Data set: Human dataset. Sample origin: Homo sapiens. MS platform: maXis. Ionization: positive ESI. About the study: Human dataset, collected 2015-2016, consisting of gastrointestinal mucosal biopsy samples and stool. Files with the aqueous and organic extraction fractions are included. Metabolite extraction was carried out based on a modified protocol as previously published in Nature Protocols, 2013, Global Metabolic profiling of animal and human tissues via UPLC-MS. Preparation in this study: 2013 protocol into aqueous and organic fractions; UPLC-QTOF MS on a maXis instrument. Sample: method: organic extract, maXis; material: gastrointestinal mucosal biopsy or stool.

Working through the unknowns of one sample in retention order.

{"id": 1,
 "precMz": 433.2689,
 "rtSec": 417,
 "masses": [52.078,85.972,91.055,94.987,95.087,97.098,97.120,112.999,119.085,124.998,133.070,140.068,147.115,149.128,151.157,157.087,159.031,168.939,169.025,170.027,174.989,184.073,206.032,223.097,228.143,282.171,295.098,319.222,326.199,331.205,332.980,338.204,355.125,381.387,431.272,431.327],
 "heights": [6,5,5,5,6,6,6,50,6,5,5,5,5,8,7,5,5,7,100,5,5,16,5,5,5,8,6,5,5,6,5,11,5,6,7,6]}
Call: Ion formula probably C22H42O6P+. This scan alone may not settle the call. Estimated probability 0.78.
Chance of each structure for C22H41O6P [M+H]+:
CCCCCCCCC=CCCCCCCCC(=O)OCC1COP(=O)(OC)O1, p=0.11
other, p=0.89
Fragment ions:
91.055: C7H7+
112.999: CH6O4P+
119.085: C9H11+
124.998: C2H6O4P+
147.115: C11H15+
169.025: C4H10O5P+

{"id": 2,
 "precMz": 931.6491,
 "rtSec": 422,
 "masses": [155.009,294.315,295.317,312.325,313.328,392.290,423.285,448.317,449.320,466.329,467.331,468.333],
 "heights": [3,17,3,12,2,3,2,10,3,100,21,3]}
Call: Ion formula probably C46H97N2O12P2+. Estimated probability 0.80.
Fragment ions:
294.315: C20H40N+
312.325: C20H42NO+

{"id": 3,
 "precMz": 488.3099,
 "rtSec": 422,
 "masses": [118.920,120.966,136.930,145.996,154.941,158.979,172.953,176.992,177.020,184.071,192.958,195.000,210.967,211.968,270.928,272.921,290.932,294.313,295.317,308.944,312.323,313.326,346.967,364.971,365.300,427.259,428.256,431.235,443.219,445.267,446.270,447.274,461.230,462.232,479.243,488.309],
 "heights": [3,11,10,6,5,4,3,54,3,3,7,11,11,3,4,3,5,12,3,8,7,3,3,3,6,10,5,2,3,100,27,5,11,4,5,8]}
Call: Tentatively the lipid LPE O-18:1 (C23H48NO6P, [M+Na]+). Estimated probability 0.62.
Fragment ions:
145.996: C2H6NNaO3P+
176.992: C3H7NaO5P+
294.313: C20H40N+
312.323: C20H42NO+
365.300: C21H42NaO3+
427.259: C21H41NaO5P+ (loss of C2H7NO)
445.267: C21H43NaO6P+ (loss of C2H5N)
488.309: C23H48NNaO6P+ (precursor)

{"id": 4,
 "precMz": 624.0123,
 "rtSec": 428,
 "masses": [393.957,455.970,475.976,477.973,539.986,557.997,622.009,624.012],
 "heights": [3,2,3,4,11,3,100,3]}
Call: Likely inorganic or metal-containing ion. Estimated probability 0.80.

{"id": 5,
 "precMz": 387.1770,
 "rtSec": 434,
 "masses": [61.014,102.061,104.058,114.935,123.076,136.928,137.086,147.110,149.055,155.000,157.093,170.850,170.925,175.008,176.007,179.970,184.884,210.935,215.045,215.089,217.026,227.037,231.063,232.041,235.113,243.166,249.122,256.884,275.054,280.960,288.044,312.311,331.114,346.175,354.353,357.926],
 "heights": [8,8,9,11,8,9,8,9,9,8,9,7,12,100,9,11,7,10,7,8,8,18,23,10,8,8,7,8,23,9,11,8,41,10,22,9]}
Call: Ion formula probably C20H28NaO6+. Much of the strong signal is not assigned to this ion.

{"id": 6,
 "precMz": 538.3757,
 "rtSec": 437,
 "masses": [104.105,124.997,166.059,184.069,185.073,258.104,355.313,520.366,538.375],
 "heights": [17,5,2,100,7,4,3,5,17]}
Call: Ion formula probably C27H55NO7P+. What was isolated is the M+2 isotope of that ion.

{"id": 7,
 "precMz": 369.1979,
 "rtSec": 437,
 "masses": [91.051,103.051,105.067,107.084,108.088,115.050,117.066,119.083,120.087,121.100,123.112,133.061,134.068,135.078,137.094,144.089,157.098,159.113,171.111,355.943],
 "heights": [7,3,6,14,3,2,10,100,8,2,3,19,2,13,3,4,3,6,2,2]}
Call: Ion formula probably C22H26FN2O2+. This scan alone may not settle the call.

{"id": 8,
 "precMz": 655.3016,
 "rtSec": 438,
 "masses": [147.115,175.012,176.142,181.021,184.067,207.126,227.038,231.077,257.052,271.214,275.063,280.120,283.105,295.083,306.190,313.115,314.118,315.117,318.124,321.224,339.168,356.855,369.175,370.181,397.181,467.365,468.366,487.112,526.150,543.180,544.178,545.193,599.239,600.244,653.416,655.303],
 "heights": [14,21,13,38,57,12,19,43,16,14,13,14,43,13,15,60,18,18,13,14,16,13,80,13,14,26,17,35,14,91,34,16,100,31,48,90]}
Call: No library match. No formula scored well. Precursor loses C4H8 to 599.239.

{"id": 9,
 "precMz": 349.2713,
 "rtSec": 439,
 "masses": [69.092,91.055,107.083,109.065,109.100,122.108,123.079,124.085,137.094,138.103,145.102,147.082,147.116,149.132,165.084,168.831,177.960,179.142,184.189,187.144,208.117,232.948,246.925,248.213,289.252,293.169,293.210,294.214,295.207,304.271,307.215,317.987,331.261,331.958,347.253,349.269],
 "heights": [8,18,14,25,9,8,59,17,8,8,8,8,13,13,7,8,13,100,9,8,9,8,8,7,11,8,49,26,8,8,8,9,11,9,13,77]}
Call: Ion formula probably C22H37O3+. Estimated probability 0.56.
Chance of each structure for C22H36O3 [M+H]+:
CCCC=Cc1oc(CCCCCCCCCCC(=O)O)c(C)c1C, p=0.15
12,15-Epoxy-13,14-dimethyleicosa-10,12,14-trienoic acid, CCCCCc1oc(C=CCCCCCCCCC(=O)O)c(C)c1C, p=0.07
other, p=0.78
Fragment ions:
91.055: C7H7+
109.065: C7H9O+
109.100: C8H13+
123.079: C8H11O+
147.116: C11H15+
149.132: C11H17+
179.142: C12H19O+
289.252: C20H33O+ (loss of C2H4O2)
293.210: C18H29O3+ (loss of C4H8)
331.261: C22H35O2+ (loss of H2O)
349.269: C22H37O3+ (precursor)

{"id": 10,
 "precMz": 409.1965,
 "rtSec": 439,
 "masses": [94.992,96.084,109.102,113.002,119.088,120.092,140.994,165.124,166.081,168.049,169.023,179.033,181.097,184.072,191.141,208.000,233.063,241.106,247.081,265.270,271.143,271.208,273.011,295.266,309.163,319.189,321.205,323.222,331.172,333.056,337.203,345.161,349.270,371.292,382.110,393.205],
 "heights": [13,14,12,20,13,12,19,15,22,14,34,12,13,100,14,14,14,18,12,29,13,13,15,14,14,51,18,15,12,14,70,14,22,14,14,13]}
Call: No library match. No formula scored well. By mass alone: 169.023 C6H5N2O4+.

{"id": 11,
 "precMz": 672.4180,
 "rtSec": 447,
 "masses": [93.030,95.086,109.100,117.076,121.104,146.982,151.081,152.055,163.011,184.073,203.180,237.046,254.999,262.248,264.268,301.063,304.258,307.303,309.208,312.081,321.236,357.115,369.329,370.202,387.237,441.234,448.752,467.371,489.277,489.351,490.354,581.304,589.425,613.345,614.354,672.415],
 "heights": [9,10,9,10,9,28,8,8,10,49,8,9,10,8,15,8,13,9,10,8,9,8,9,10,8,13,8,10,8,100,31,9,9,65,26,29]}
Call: Probably PC 25:1;O, C33H64NO9P, as [M+Na]+. Estimated probability 0.79.
Fragment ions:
93.030: C4H6NaO+
95.086: C7H11+
109.100: C8H13+
146.982: C2H5NaO4P+
152.055: C4H10NO5+
163.011: C3H9NaO4P+
262.248: C16H33NNa+
264.268: C18H34N+
304.258: C18H35NNaO+
441.234: C21H39NaO6P+
489.351: C28H50NaO5+
613.345: C30H55NaO9P+ (loss of C3H9N)
672.415: C33H64NNaO9P+ (precursor)

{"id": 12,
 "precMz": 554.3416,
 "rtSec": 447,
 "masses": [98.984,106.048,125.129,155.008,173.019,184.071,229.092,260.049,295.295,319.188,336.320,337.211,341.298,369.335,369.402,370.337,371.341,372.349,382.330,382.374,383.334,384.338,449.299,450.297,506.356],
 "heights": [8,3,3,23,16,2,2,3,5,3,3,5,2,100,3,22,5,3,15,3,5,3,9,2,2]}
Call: Probably LPS 20:0, C26H52NO9P, as [M+H]+. Estimated probability 0.75.
Fragment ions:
98.984: H4O4P+
173.019: C3H10O6P+
337.211: C16H34O5P+
369.335: C23H45O3+
382.330: C23H44NO3+
449.299: C23H46O6P+

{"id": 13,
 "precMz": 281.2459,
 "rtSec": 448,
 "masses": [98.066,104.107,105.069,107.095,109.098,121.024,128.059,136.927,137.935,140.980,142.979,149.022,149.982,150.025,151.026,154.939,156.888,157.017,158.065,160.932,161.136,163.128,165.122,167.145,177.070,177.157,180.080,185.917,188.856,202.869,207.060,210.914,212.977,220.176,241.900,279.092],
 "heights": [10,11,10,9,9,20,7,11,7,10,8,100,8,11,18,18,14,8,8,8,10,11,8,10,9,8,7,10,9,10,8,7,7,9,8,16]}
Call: Ion formula probably C18H33O2+. This scan alone may not settle the call. Much of the strong signal is not assigned to this ion.

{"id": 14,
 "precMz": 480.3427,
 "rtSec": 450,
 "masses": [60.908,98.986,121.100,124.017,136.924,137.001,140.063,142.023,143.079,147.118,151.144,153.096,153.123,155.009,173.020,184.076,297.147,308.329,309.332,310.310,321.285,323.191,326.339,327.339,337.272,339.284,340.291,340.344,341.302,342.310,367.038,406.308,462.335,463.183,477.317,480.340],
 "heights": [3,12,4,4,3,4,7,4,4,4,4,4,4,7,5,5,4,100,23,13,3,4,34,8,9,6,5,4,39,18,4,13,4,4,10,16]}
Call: Tentatively the lipid LPE O-19:1 (C24H50NO6P, [M+H]+). This scan alone may not settle the call. Estimated probability 0.55.
Fragment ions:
155.009: C3H8O5P+
173.020: C3H10O6P+
308.329: C21H42N+
310.310: C20H40NO+
326.339: C21H44NO+
337.272: C21H37O3+
341.302: C21H41O3+
406.308: C21H45NO4P+ (loss of C3H6O2)
480.340: C24H51NO6P+ (precursor)

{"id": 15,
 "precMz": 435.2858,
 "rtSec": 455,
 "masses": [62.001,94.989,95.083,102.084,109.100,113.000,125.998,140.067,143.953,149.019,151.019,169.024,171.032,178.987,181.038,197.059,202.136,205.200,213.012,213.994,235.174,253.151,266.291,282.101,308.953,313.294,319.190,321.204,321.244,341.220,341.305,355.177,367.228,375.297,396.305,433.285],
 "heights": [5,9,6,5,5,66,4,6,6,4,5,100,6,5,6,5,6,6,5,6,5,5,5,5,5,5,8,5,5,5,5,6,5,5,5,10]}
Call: Ion formula probably C22H44O6P+. Estimated probability 0.54.
Chance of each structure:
(4-octadecanoyloxy-3-oxobutyl)phosphonic acid, CCCCCCCCCCCCCCCCCC(=O)OCC(=O)CCP(=O)(O)O as [M+H]+, p=0.08
CCCCCCCCCCCCCCCCCC(=O)OCC(O)COP(=O)(O)OC as [M+H-H2O]+, p=0.06
CCC(=O)CCCCCCCCCCCCCCCOC1CP(=O)(O)OCC1O as [M+H]+, p=0.03
other, p=0.83
Fragment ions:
94.989: CH4O3P+
109.100: C8H13+
113.000: CH6O4P+
169.024: C4H10O5P+
341.220: C19H34O3P+ (loss of C3H10O3)
341.305: C21H41O3+ (loss of CH3O3P)

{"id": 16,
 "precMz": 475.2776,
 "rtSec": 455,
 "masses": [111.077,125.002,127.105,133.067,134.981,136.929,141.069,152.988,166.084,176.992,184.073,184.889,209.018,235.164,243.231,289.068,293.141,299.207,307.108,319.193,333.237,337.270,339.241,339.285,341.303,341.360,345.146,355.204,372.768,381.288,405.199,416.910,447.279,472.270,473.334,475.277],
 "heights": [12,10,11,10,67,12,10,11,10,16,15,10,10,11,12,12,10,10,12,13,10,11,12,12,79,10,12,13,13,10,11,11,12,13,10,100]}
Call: C22H45NaO7P+; most likely C22H45O7P as [M+Na]+. No structure assigned. Likely class: Glycerophospholipids. Estimated probability 0.74.
Chance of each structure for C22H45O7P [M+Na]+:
CCCCCCCCCCCCCCCCCC(=O)OCC(O)COP(=O)(O)OC, p=0.40
other, p=0.60
Fragment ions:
111.077: C5H12NaO+
134.981: CH5NaO4P+
141.069: C11H9+
176.992: C3H7NaO5P+
209.018: C4H11NaO6P+
235.164: C13H24NaO2+
243.231: C15H31O2+
339.285: C19H40NaO3+
341.303: C21H41O3+
355.204: C19H32O4P+
405.199: C17H35NaO7P+ (loss of C5H10)
475.277: C22H45NaO7P+ (precursor)
